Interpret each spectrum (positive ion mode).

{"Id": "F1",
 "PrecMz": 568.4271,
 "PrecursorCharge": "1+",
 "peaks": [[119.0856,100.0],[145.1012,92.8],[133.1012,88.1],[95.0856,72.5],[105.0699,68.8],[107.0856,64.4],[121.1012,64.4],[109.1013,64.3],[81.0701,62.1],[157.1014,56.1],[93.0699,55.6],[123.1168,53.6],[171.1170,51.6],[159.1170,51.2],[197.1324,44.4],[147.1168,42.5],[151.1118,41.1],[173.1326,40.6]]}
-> Candidate ion formulas, none certain: C36H59NO2P+ (score 0.13, explains 100%). Small ions: 173.1326 C13H17+, 171.1170 C13H15+, 159.1170 C12H15+, 157.1014 C12H13+, 151.1118 C10H15O+, 147.1168 C11H15+, 145.1012 C11H13+, 123.1168 C9H15+, 119.0856 C9H11+, 109.1013 C8H13+, 107.0856 C8H11+, 105.0699 C8H9+, 95.0856 C7H11+, 93.0699 C7H9+, 81.0701 C6H9+. tR 376 s.

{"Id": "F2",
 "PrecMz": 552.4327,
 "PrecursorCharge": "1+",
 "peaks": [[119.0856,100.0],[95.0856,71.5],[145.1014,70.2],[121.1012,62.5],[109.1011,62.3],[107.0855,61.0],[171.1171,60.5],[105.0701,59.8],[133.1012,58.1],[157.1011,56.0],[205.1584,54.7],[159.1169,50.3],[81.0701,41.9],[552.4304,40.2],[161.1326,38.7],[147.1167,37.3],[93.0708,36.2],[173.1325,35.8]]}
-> Small ions: 173.1325 C13H17+, 171.1171 C13H15+, 161.1326 C12H17+, 159.1169 C12H15+, 157.1011 C12H13+, 147.1167 C11H15+, 145.1014 C11H13+, 119.0856 C9H11+, 109.1011 C8H13+, 107.0855 C8H11+, 105.0701 C8H9+, 95.0856 C7H11+, 81.0701 C6H9+. tR 390 s.

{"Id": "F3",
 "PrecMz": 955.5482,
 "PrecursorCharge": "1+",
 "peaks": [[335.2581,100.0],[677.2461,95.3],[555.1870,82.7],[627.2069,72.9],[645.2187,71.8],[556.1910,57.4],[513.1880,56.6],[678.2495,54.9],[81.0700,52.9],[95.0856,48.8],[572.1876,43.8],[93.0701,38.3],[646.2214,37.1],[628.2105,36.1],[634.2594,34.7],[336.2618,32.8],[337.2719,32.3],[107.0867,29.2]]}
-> Small ions: 95.0856 C7H11+, 93.0701 C7H9+, 81.0700 C6H9+. tR 394 s.

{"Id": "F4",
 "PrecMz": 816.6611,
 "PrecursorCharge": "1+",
 "peaks": [[636.5924,100.0,"C40H78NO4+"],[637.5955,51.1],[262.2528,45.8,"C18H32N+"],[280.2630,44.1,"C18H34NO+"],[654.6039,24.9,"C40H80NO5+"],[618.5815,19.3,"C40H76NO3+"],[298.2733,17.1,"C18H36NO2+"],[81.0701,16.9,"C6H9+"],[655.6072,15.1],[508.2115,14.0],[95.0855,12.5,"C7H11+"],[619.5886,10.8],[638.5975,10.5],[263.2604,10.4],[119.0854,8.2,"C9H11+"],[281.2675,8.0],[356.3524,7.8,"C22H46NO2+"],[109.1012,7.7,"C8H13+"]]}
-> Likely formula C46H89NO10 ([M+H]+, ion C46H90NO10+). tR 378 s.

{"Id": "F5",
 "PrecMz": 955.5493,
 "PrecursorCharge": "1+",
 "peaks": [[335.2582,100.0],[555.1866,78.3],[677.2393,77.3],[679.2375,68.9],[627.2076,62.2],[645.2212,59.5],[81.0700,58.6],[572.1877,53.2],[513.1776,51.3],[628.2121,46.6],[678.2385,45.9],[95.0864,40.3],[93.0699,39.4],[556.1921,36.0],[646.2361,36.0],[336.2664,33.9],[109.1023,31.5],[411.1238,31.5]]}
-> Small ions: 93.0699 C7H9+, 81.0700 C6H9+. tR 401 s.

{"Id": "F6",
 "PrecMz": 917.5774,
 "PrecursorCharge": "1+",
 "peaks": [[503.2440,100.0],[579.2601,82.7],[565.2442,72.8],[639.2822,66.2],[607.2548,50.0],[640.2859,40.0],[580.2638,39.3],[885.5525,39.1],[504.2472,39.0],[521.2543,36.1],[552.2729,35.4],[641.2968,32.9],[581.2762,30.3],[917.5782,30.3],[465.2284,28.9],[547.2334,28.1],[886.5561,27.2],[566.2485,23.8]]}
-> Mass differences fit CH4O to 885.5525. tR 383 s.

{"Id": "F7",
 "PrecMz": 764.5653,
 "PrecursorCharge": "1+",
 "peaks": [[764.5648,100.0,"C42H79NNaO9+ precursor"],[482.3080,2.8,"C24H45NNaO7+"],[117.0911,2.4,"C6H13O2+"],[102.0675,1.7],[124.0822,1.5],[146.0955,1.4,"C10H12N+"],[168.1090,1.3],[80.0552,1.3],[87.0449,1.3,"C4H7O2+"],[133.0875,1.3],[348.2938,1.2],[89.0607,1.1],[190.1223,1.1,"C12H16NO+"],[81.0704,0.7,"C6H9+"],[151.0766,0.5],[115.0760,0.5,"C6H11O2+"]]}
-> Likely the lipid HexCer 36:2;O3 (C42H79NO9, [M+Na]+). A better scan would help confirm this. tR 407 s.

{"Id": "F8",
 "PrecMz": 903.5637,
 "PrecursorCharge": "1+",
 "peaks": [[565.2446,100.0,"C33H33N4O5+"],[625.2653,97.9,"C35H37N4O7+"],[626.2679,42.4],[566.2477,40.3],[903.5677,39.3,"C55H75N4O7+ precursor"],[538.2587,34.6,"C34H36NO5+"],[583.2552,24.8,"C33H35N4O6+"],[537.2512,22.8],[624.2577,21.8,"C35H36N4O7+•"],[503.2453,19.6,"C32H31N4O2+"],[593.2392,13.4,"C34H33N4O6+"],[551.2264,12.4],[607.2591,11.7,"C37H37NO7+•"],[581.2570,10.6],[523.2444,10.2,"C29H35N2O7+"],[567.2631,10.0,"C35H37NO6+•"],[584.2679,9.9],[521.2623,8.8]]}
-> Likely formula C55H74N4O7 ([M+H]+, ion C55H75N4O7+). Class: Tetrapyrroles and derivatives. tR 382 s.
Ranked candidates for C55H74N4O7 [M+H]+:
- CCC1=C(C)C2=NC1=CC1=C(C)C3=C(O)C(O)(C(=O)OC)C(=C4NC(=CC5=NC(=C2)C(C(C)=O)=C5C)C(C)C4CCC(=O)OCC=C(C)CCCC(C)CCCC(C)CCCC(C)C)C3=N1 0.11
- C=Cc1c(C)c2cc3nc(c4c5nc(cc6[nH]c(cc1[nH]2)c(C)c6CC)C(C)=C5C(=O)OC4(O)C(=O)OC)C(CCC(=O)OCC=C(C)CCCC(C)CCCC(C)CCCC(C)C)C3C 0.05
- none of these 0.84

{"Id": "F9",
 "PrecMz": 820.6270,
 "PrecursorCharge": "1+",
 "peaks": [[820.6265,100.0,"C46H87NNaO9+ precursor"],[124.0807,9.9],[389.2063,9.8],[102.0678,8.8],[117.0913,8.7,"C6H13O2+"],[89.0606,6.8],[164.1091,6.0],[87.0450,6.0,"C4H7O2+"],[190.1225,5.8,"C12H16NO+"],[133.0874,5.8],[222.0774,5.3],[168.1088,5.3],[146.0955,5.1,"C10H12N+"],[315.2114,4.5,"C24H27+"],[317.2274,4.5,"C24H29+"],[81.0707,4.3,"C6H9+"],[175.1347,4.2,"C12H17N+•"],[80.0551,4.0]]}
-> Composition C46H87NNaO9+; not identified further. Class: Sphingolipids. This ion alone may not settle the call. tR 401 s.

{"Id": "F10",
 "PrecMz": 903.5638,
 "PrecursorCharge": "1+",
 "peaks": [[625.2662,100.0,"C35H37N4O7+"],[538.2562,63.8,"C29H36N3O7+"],[565.2455,59.5,"C33H33N4O5+"],[537.2496,48.1,"C32H33N4O4+"],[626.2704,42.9],[583.2553,41.7,"C33H35N4O6+"],[503.2455,31.5],[566.2491,24.0],[551.2286,20.5,"C32H31N4O5+"],[539.2612,20.4],[523.2328,20.3,"C31H31N4O4+"],[607.2556,20.0,"C35H35N4O6+"],[885.5531,19.3,"C55H73N4O6+"],[521.2590,18.4],[555.2646,15.3,"C37H35N2O3+"],[886.5649,15.1],[504.2481,14.4],[624.2569,13.9,"C35H36N4O7+•"]]}
-> Tentative composition C55H75N4O7+. tR 375 s.
Ranked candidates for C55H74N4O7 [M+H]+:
- C=Cc1c(C)c2cc3nc(c4c5nc(cc6[nH]c(cc1[nH]2)c(C)c6CC)C(C)=C5C(=O)OC4(O)C(=O)OC)C(CCC(=O)OCC=C(C)CCCC(C)CCCC(C)CCCC(C)C)C3C 0.26
- CCC1=C(C)C2=NC1=CC1=C(C)C3=C(O)C(O)(C(=O)OC)C(=C4NC(=CC5=NC(=C2)C(C(C)=O)=C5C)C(C)C4CCC(=O)OCC=C(C)CCCC(C)CCCC(C)CCCC(C)C)C3=N1 0.13
- none of these 0.61

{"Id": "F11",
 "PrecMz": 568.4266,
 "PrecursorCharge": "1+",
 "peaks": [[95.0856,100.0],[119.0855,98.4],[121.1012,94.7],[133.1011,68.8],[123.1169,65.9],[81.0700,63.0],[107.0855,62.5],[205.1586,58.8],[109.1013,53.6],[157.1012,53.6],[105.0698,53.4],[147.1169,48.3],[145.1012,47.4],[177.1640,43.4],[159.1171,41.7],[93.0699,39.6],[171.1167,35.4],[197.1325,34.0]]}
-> Candidate ion formulas, none certain: C38H54N3O+ (score 0.31, explains 100%). Small ions: 171.1167 C13H15+, 159.1171 C12H15+, 157.1012 C12H13+, 147.1169 C11H15+, 145.1012 C11H13+, 123.1169 C9H15+, 119.0855 C9H11+, 109.1013 C8H13+, 107.0855 C8H11+, 105.0698 C8H9+, 95.0856 C7H11+, 93.0699 C7H9+, 81.0700 C6H9+. tR 412 s.

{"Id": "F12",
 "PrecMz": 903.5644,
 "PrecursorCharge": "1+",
 "peaks": [[581.2389,100.0,"C33H33N4O6+"],[582.2448,65.3,"C33H34N4O6+•"],[625.2665,54.5,"C35H37N4O7+"],[607.2544,53.5,"C35H35N4O6+"],[593.2390,41.3,"C34H33N4O6+"],[547.2341,29.7,"C33H31N4O4+"],[538.2556,26.2,"C29H36N3O7+"],[565.2424,26.0,"C33H33N4O5+"],[608.2609,25.5,"C35H36N4O6+•"],[583.2513,24.9],[626.2699,24.4],[549.2293,19.7,"C35H33O6+"],[594.2399,19.7],[503.2440,19.1],[537.2518,18.0],[550.2174,17.6],[450.2045,16.0],[903.5740,15.7,"C55H75N4O7+ precursor"]]}
-> Tentative composition C55H75N4O7+. A better scan would help confirm this. tR 394 s.
Ranked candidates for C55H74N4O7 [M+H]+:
- C=Cc1c(C)c2cc3nc(c4c5nc(cc6[nH]c(cc1[nH]2)c(C)c6CC)C(C)=C5C(=O)OC4(O)C(=O)OC)C(CCC(=O)OCC=C(C)CCCC(C)CCCC(C)CCCC(C)C)C3C 0.10
- none of these 0.90

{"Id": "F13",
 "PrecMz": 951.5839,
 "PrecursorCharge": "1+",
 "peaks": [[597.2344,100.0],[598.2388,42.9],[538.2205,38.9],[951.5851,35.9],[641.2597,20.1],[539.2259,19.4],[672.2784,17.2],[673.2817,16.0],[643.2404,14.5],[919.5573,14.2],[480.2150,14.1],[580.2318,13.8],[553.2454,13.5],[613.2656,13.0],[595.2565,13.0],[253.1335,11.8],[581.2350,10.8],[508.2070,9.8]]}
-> Mass differences fit CH4O to 919.5573. tR 409 s.

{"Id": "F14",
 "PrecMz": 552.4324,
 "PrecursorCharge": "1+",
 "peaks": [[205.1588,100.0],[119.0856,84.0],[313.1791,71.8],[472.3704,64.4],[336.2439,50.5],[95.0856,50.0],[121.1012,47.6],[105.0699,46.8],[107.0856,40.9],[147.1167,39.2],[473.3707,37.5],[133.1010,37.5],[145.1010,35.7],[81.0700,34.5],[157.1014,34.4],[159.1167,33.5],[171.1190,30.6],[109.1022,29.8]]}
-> Small ions: 159.1167 C12H15+, 157.1014 C12H13+, 147.1167 C11H15+, 145.1010 C11H13+, 119.0856 C9H11+, 107.0856 C8H11+, 105.0699 C8H9+, 95.0856 C7H11+, 81.0700 C6H9+. tR 405 s.

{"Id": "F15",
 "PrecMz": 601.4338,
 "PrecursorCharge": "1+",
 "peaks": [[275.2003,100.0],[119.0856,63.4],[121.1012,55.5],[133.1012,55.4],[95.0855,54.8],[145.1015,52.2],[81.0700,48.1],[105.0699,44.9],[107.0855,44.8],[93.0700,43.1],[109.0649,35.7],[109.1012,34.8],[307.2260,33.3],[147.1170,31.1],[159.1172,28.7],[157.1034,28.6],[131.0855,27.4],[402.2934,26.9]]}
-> Small ions: 159.1172 C12H15+, 147.1170 C11H15+, 145.1015 C11H13+, 131.0855 C10H11+, 119.0856 C9H11+, 109.1012 C8H13+, 109.0649 C7H9O+, 107.0855 C8H11+, 105.0699 C8H9+, 95.0855 C7H11+, 93.0700 C7H9+, 81.0700 C6H9+. tR 392 s.

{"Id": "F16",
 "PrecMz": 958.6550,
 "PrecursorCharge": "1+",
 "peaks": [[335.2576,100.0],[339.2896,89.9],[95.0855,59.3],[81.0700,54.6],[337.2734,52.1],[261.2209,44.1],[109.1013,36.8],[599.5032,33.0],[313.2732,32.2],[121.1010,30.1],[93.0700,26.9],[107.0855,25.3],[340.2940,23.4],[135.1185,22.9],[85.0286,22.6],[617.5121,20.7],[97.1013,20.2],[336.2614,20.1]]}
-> Small ions: 109.1013 C8H13+, 107.0855 C8H11+, 97.1013 C7H13+, 95.0855 C7H11+, 93.0700 C7H9+, 85.0286 C4H5O2+, 81.0700 C6H9+. tR 393 s.

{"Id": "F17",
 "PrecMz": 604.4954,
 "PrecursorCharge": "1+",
 "peaks": [[277.2157,100.0,"C18H29O2+"],[261.2211,28.9,"C18H29O+"],[111.0805,27.0,"C7H11O+"],[81.0701,25.8,"C6H9+"],[95.0855,24.8,"C7H11+"],[278.2195,23.2],[121.1013,22.5],[309.2415,22.5,"C19H33O3+"],[93.0709,22.2],[165.1276,21.5,"C11H17O+"],[133.1012,20.2],[135.1168,16.9,"C10H15+"],[147.1167,15.8,"C11H15+"],[113.0974,14.9],[107.0855,14.6,"C8H11+"],[109.1012,14.5,"C8H13+"],[149.1328,14.1,"C11H17+"],[79.0551,13.4,"C6H7+"]]}
-> Tentative composition C37H66NO5+. A better scan would help confirm this. tR 393 s.

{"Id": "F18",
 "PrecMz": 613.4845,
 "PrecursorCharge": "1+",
 "peaks": [[613.4834,100.0,"C39H65O5+ precursor"],[81.0700,91.3,"C6H9+"],[95.0856,89.6,"C7H11+"],[121.1012,78.2],[109.1012,61.2,"C8H13+"],[107.0856,56.6,"C8H11+"],[119.0856,55.4,"C9H11+"],[133.1013,51.9],[93.0699,49.0,"C7H9+"],[165.1276,48.7,"C11H17O+"],[147.1168,48.0,"C11H15+"],[145.1013,47.5,"C11H13+"],[135.1168,47.4,"C10H15+"],[89.0596,46.7],[159.1169,42.3,"C12H15+"],[123.1166,40.6,"C9H15+"],[161.1323,40.6,"C12H17+"],[149.1346,40.6]]}
-> Likely formula C39H64O5 ([M+H]+, ion C39H65O5+). Class: Glycerolipids. tR 383 s.

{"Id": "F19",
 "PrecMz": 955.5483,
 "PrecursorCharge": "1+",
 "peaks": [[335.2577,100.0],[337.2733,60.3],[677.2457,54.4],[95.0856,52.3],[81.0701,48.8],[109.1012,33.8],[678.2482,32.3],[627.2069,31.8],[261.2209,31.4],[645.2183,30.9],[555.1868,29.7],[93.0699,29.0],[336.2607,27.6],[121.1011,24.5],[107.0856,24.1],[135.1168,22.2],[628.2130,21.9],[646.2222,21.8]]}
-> Small ions: 135.1168 C10H15+, 109.1012 C8H13+, 107.0856 C8H11+, 95.0856 C7H11+, 93.0699 C7H9+, 81.0701 C6H9+. tR 375 s.

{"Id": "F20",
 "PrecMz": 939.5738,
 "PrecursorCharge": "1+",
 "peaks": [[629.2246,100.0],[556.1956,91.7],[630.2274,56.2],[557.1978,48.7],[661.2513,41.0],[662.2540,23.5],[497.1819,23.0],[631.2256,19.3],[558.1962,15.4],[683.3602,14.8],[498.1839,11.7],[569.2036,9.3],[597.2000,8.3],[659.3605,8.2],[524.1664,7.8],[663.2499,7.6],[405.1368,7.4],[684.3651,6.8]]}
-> Not annotated. tR 410 s.

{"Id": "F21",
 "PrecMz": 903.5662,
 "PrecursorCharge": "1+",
 "peaks": [[607.2559,100.0,"C35H35N4O6+"],[625.2660,90.6,"C35H37N4O7+"],[565.2440,61.2,"C33H33N4O5+"],[581.2529,54.5,"C36H37O7+"],[903.5781,46.2],[626.2695,43.0],[608.2592,39.5],[593.2662,37.5,"C36H37N2O6+"],[583.2503,36.0],[547.2318,35.7],[503.2436,34.3],[81.0708,32.1,"C6H9+"],[582.2576,28.6,"C34H36N3O6+"],[886.5754,27.6],[95.0866,26.5],[624.2693,26.2,"C36H38N3O7+"],[537.2574,26.0,"C30H37N2O7+"],[609.2725,23.0,"C35H37N4O6+"]]}
-> Likely formula C55H74N4O7 ([M+H]+, ion C55H75N4O7+). Class: Tetrapyrroles and derivatives. A better scan would help confirm this. tR 400 s.
Ranked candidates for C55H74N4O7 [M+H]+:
- C=Cc1c(C)c2cc3nc(c4c5nc(cc6[nH]c(cc1[nH]2)c(C)c6CC)C(C)=C5C(=O)OC4(O)C(=O)OC)C(CCC(=O)OCC=C(C)CCCC(C)CCCC(C)CCCC(C)C)C3C 0.09
- CCC1=C(C)C2=NC1=CC1=C(C)C3=C(O)C(O)(C(=O)OC)C(=C4NC(=CC5=NC(=C2)C(C(C)=O)=C5C)C(C)C4CCC(=O)OCC=C(C)CCCC(C)CCCC(C)CCCC(C)C)C3=N1 0.05
- none of these 0.86

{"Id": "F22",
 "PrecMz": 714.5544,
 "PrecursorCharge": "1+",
 "peaks": [[262.2526,100.0,"C18H32N+"],[263.2560,21.0],[516.4791,19.0,"C34H62NO2+"],[250.2535,10.2,"C17H32N+"],[534.4862,9.4,"C34H64NO3+"],[81.0708,6.3,"C6H9+"],[517.4918,6.1],[95.0863,5.9,"C7H11+"],[272.2626,5.4],[262.2269,5.2],[280.2676,5.0],[83.0863,4.8,"C6H11+"],[249.0788,4.7],[121.1022,4.7],[535.4997,4.5],[518.4971,4.4],[119.0866,4.3],[341.1650,4.3]]}
-> Tentatively the lipid HexCer 34:2;O3 (C40H75NO9, [M+H]+). A better scan would help confirm this. tR 385 s.

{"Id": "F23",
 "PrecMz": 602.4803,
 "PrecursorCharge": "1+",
 "peaks": [[275.2000,100.0,"C18H27O2+"],[307.2267,34.9,"C19H31O3+"],[133.1011,29.9],[81.0700,27.5,"C6H9+"],[145.1012,26.8,"C11H13+"],[95.0853,26.6,"C7H11+"],[119.0855,26.0,"C9H11+"],[121.1013,24.5],[93.0698,24.0,"C7H9+"],[163.1116,23.7,"C11H15O+"],[109.1011,22.6,"C8H13+"],[107.0856,22.1,"C8H11+"],[257.1896,20.7,"C18H25O+"],[276.2034,20.7],[147.1187,19.7],[105.0698,18.7,"C8H9+"],[83.0857,17.7,"C6H11+"],[131.0854,17.3,"C10H11+"]]}
-> Tentative composition C37H64NO5+. tR 391 s.

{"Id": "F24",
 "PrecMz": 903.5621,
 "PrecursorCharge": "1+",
 "peaks": [[625.2648,100.0,"C35H37N4O7+"],[607.2551,93.0,"C35H35N4O6+"],[626.2684,49.3],[593.2377,42.0,"C34H33N4O6+"],[581.2388,41.5,"C33H33N4O6+"],[565.2451,38.9,"C33H33N4O5+"],[608.2592,36.4],[595.2570,33.2],[547.2313,31.5,"C30H33N3O7+•"],[624.2550,30.8],[582.2417,28.3],[503.2454,27.5,"C32H31N4O2+"],[583.2546,24.5,"C33H35N4O6+"],[539.2418,23.7,"C34H35O6+"],[548.2491,22.8],[885.5582,22.2],[551.2432,20.2,"C35H35O6+"],[566.2582,20.0]]}
-> Tentative composition C55H75N4O7+. Class: Tetrapyrroles and derivatives. tR 406 s.

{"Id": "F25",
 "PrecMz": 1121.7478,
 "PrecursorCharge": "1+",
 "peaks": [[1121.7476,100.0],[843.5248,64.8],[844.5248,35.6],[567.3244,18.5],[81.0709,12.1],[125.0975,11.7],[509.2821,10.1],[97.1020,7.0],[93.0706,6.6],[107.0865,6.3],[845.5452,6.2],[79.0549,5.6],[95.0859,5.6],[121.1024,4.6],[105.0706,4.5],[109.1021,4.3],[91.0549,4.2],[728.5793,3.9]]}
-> Small ions: 95.0859 C7H11+, 93.0706 C7H9+, 91.0549 C7H7+, 79.0549 C6H7+. tR 409 s.

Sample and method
Source: Zea mays
Acquired on: Q-Exactive
Study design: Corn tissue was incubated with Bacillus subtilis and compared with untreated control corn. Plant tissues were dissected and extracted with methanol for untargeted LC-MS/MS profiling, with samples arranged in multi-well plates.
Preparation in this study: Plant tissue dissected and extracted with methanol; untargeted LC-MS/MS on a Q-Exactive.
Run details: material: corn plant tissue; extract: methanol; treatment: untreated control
Data set: Corn-Bacillus Interaction V
MassIVE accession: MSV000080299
